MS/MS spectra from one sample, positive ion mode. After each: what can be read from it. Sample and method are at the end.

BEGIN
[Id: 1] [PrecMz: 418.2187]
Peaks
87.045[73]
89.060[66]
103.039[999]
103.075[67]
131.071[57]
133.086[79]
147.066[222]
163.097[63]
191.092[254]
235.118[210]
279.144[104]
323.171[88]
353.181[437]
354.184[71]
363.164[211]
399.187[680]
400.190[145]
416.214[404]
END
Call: Fragments with one fitting formula: 131.071 C6H11O3+, 103.039 C4H7O3+, 89.060 C4H9O2+, 87.045 C4H7O2+. Eluted at 2.5 min.

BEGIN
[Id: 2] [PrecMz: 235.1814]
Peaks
85.869[8]
86.097[763] <C5H12N+ (loss of C9H11NO)>
87.102[30]
117.956[9]
235.180[999] <C14H23N2O+ (precursor)>
END
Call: C14H23N2O+; most likely C14H22N2O as [M+H]+. No structure assigned. Eluted at 2.4 min.

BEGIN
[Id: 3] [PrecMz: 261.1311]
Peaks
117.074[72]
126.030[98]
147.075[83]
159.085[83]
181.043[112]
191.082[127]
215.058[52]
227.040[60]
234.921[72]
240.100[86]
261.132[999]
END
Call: Best ion formula, uncertain: C10H22NaO6+. Another ion of the same compound would help confirm this. Eluted at 1.7 min.

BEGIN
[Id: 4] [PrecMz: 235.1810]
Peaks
86.096[814] <C5H12N+ (loss of C9H11NO)>
87.045[24]
87.101[30]
137.964[16]
156.061[12]
163.098[22]
167.053[13]
168.120[23]
179.055[12]
190.981[17]
197.057[19]
219.131[19]
235.181[999] <C14H23N2O+ (precursor)>
END
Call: C14H23N2O+; most likely C14H22N2O as [M+H]+. No structure assigned. A better scan would help confirm this. Eluted at 2.4 min.

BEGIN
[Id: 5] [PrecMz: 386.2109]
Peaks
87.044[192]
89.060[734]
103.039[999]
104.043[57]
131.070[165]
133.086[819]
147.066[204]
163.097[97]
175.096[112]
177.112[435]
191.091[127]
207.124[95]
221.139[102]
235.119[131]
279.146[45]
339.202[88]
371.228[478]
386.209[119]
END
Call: Probably not a sample metabolite as such: magnesium adduct ion, MgC13H34N2O9+. Eluted at 2.5 min.

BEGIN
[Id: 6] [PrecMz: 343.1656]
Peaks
81.071[348] <C6H9+>
142.065[222] <C10H8N+>
144.038[97]
171.092[999] <C11H11N2+ (loss of C8H12O4)>
177.116[148]
189.103[110]
199.083[135] <C9H13NO4+•>
207.098[148]
217.101[235] <C17H13+ (loss of C2H10N2O4)>
218.102[116]
254.851[97]
266.094[97]
297.163[158]
300.202[132]
315.173[106]
319.014[100]
325.157[255]
343.169[422] <C19H23N2O4+ (precursor)>
END
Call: C19H23N2O4+; most likely C19H22N2O4 as [M+H]+. No structure assigned. A better scan would help confirm this. Eluted at 1.9 min.
Ranked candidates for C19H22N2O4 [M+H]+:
  Cc1cc(CO)c2cccc(NC(=O)C3CCCCC3C(=O)O)c2n1 (0.31)
  Cc1c(NC(=O)C2CC=CCC2C(=O)O)cccc1N1CCCC1=O (0.03)
  none of these (0.66)

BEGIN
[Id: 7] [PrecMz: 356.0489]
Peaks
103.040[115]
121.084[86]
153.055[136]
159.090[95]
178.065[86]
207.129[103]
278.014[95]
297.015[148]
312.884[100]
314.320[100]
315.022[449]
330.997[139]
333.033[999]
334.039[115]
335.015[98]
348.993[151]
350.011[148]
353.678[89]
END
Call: No annotation. Eluted at 2.2 min.

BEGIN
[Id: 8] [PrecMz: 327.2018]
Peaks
89.061[758]
103.039[70] <C4H7O3+>
107.073[57]
110.064[51]
116.070[57]
129.104[48]
133.086[999]
175.098[59]
177.111[159]
191.085[60]
221.141[195]
239.152[176]
265.130[99]
283.178[66]
284.178[44]
311.131[72]
321.079[46]
327.203[847] <C14H31O8+ (precursor)>
END
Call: Likely heptaethylene glycol, OCCOCCOCCOCCOCCOCCOCCO (C14H30O8, [M+H]+). A better scan would help confirm this. Eluted at 2.3 min.
Ranked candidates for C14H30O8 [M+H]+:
  heptaethylene glycol, OCCOCCOCCOCCOCCOCCOCCO (0.73)
  none of these (0.27)

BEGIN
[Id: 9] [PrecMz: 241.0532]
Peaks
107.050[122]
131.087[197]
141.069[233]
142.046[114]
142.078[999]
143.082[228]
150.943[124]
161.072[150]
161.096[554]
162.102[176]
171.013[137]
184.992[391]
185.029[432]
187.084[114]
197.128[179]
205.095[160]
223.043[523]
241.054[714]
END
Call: Precursor loses H2O to 223.043, SO3 to 161.096. Fragments with one fitting formula: 107.050 C7H7O+. Eluted at 2.3 min.

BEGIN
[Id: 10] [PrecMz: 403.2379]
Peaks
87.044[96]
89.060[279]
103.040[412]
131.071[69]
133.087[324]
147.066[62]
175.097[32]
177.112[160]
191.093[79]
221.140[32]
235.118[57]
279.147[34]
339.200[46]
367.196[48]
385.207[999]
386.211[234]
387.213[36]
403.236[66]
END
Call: Probably not a sample metabolite as such: magnesium adduct ion, MgC14H36N4O6Na+. Eluted at 2.5 min.

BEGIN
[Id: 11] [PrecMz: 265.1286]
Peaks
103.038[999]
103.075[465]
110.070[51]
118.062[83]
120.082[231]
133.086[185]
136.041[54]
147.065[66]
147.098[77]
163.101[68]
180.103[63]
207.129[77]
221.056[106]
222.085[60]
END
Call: Precursor loses C6H10O5 to 103.075. Fragments with one fitting formula: 110.070 C5H8N3+, 103.038 C4H7O3+. Ranked ion formulas (unconfirmed): C11H21O7+ (score 0.49, explains 51%); C12H17N4O3+ (score 0.09, explains 55%). Eluted at 2.1 min.

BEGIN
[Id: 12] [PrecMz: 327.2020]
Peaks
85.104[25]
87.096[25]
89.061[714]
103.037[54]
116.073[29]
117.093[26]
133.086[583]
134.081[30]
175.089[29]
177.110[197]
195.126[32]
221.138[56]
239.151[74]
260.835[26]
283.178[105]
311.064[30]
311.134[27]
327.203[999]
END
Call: Best ion formula, uncertain: C14H31O8+. A better scan would help confirm this. Eluted at 2.3 min.

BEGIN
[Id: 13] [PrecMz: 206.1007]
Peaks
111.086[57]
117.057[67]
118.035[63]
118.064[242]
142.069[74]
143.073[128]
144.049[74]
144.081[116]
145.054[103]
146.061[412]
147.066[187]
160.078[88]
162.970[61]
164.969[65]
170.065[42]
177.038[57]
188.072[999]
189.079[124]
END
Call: Fragments with one fitting formula: 144.081 C10H10N+, 118.064 C8H8N+. Eluted at 1.4 min.

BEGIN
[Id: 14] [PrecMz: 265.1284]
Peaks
84.960[62]
87.043[78] <C4H7O2+ (loss of C7H14O5)>
89.060[95] <C4H9O2+ (loss of C7H12O5)>
103.038[999] <C4H7O3+ (loss of C7H14O4)>
103.075[122] <C5H11O2+ (loss of C6H10O5)>
119.068[143]
120.080[62]
137.966[53]
147.070[90]
161.025[74]
181.100[51]
182.113[76]
191.098[76]
209.095[99]
235.135[51]
240.910[60]
246.083[72]
249.072[53]
END
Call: C11H21O7+; most likely C11H20O7 as [M+H]+. No structure assigned. Eluted at 2.2 min.

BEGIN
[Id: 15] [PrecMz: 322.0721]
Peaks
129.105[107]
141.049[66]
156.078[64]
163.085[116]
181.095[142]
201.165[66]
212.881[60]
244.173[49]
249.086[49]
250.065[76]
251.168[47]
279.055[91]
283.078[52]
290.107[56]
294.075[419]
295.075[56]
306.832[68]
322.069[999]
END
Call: Best ion formula, uncertain: C18H12NO5+. A better scan would help confirm this. Eluted at 2.4 min.

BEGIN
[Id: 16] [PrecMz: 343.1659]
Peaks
81.070[123] <C6H9+>
131.070[57] <C6H11O3+>
143.075[57]
144.083[66]
170.078[64]
171.091[999] <C11H11N2+ (loss of C8H12O4)>
172.095[117]
189.103[70]
199.086[348] <C12H11N2O+ (loss of C7H12O3)>
217.099[144]
218.099[84]
276.028[54]
279.145[58]
297.161[111]
298.157[111]
325.156[258] <C19H21N2O3+ (loss of H2O)>
326.161[58]
343.162[352] <C19H23N2O4+ (precursor)>
END
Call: C19H23N2O4+; most likely C19H22N2O4 as [M+H]+. No structure assigned. Eluted at 1.9 min.
Ranked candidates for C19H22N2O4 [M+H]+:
  Cc1cc(CO)c2cccc(NC(=O)C3CCCCC3C(=O)O)c2n1 (0.37)
  none of these (0.63)

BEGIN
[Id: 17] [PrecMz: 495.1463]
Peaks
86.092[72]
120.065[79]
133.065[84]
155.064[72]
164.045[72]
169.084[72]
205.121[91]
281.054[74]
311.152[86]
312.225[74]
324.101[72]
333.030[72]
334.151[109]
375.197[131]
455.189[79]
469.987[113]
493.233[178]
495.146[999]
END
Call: Fragments with one fitting formula: 120.065 C4H10NO3+. Eluted at 2.3 min.

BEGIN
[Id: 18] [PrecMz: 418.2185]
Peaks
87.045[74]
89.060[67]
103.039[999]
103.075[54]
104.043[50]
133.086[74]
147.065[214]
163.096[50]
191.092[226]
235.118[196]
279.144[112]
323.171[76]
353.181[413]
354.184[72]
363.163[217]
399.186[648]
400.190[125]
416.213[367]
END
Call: Fragments with one fitting formula: 103.039 C4H7O3+, 89.060 C4H9O2+, 87.045 C4H7O2+. Eluted at 2.5 min.

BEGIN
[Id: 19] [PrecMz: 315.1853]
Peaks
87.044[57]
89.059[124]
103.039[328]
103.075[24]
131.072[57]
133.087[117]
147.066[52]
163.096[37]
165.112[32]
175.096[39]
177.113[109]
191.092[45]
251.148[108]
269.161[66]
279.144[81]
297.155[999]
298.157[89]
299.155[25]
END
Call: Probably not a sample metabolite as such: magnesium adduct ion, MgC15H31O3S+. Eluted at 2.1 min.

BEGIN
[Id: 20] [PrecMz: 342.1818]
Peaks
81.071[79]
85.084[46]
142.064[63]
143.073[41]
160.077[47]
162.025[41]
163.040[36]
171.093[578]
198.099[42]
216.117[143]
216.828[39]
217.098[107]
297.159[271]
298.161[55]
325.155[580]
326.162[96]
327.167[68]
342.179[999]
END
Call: Precursor loses NH3 to 325.155, CH3NO to 297.159. Fragments with one fitting formula: 142.064 C10H8N+, 81.071 C6H9+. Eluted at 2.1 min.

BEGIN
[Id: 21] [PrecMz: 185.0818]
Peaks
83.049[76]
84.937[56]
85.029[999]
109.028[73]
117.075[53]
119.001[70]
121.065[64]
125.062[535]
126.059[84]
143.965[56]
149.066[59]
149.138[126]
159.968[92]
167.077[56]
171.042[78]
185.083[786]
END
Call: Precursor loses C2H4O2 to 125.062. Fragments with one fitting formula: 121.065 C8H9O+, 85.029 C4H5O2+. Eluted at 2.3 min.

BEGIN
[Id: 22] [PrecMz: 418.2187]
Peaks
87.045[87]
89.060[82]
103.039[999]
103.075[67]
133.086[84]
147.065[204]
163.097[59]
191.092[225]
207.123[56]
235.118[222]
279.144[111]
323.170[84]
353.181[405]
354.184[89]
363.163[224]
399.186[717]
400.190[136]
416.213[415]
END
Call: Fragments with one fitting formula: 103.039 C4H7O3+, 89.060 C4H9O2+, 87.045 C4H7O2+. Eluted at 2.5 min.

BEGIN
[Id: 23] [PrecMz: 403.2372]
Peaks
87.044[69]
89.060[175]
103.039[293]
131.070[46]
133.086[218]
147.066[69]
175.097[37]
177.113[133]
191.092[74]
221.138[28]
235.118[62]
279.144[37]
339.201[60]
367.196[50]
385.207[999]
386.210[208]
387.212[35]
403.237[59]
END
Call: Probably not a sample metabolite as such: magnesium adduct ion, MgC14H36N4O6Na+. Eluted at 2.5 min.

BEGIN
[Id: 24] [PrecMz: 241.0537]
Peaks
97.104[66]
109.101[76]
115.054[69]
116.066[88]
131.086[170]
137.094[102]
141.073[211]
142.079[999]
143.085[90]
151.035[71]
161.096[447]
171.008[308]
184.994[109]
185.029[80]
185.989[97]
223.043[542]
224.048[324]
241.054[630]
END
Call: Precursor loses H2O to 223.043, SO3 to 161.096. Fragments with one fitting formula: 143.085 C11H11+, 131.086 C10H11+, 115.054 C9H7+. Eluted at 2.2 min.

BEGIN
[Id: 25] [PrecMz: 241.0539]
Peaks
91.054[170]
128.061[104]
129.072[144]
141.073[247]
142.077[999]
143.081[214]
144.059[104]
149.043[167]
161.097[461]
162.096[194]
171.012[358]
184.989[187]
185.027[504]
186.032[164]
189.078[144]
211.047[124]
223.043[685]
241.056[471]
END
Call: Precursor loses H2O to 223.043, SO3 to 161.097. Fragments with one fitting formula: 91.054 C7H7+. Commonly read as 91.054 (benzyl or tropylium), though other structures fit. Eluted at 2.2 min.

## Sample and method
Organism: Homo sapiens
MS platform: maXis
Preparation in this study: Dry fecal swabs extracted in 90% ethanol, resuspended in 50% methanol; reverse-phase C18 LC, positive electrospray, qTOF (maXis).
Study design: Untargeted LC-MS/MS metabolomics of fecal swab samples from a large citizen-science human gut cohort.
Clinical group: healthy
Material: feces
Extract: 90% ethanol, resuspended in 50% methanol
Dataset: AmericanGut3K dataset
Accession: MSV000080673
